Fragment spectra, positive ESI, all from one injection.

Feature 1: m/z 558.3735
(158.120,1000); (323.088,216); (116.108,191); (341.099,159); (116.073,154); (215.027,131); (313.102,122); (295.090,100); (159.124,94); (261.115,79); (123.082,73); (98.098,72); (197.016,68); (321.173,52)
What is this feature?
Fragments with one fitting formula: 116.073 C5H10NO2+, 98.098 C6H12N+. Eluted at 4.7 min.

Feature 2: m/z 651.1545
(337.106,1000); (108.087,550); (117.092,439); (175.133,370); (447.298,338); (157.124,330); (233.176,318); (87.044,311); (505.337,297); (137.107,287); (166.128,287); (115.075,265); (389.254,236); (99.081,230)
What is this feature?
Fragments with one fitting formula: 87.044 C4H7O2+. Eluted at 11.3 min.

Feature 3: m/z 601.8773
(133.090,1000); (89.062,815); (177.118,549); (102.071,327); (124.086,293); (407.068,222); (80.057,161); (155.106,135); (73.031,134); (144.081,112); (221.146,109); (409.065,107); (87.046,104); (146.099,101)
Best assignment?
Fragments with one fitting formula: 89.062 C4H9O2+, 87.046 C4H7O2+. Possible markers: 89.062 (polyethylene glycol unit). Eluted at 4.1 min.

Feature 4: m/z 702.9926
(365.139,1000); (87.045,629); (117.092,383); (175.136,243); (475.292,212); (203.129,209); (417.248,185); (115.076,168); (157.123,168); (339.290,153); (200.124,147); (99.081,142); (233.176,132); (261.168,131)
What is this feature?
Fragments with one fitting formula: 87.045 C4H7O2+. Eluted at 9.4 min.

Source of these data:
Sample origin: Homo sapiens
Instrument: maXis
Preparation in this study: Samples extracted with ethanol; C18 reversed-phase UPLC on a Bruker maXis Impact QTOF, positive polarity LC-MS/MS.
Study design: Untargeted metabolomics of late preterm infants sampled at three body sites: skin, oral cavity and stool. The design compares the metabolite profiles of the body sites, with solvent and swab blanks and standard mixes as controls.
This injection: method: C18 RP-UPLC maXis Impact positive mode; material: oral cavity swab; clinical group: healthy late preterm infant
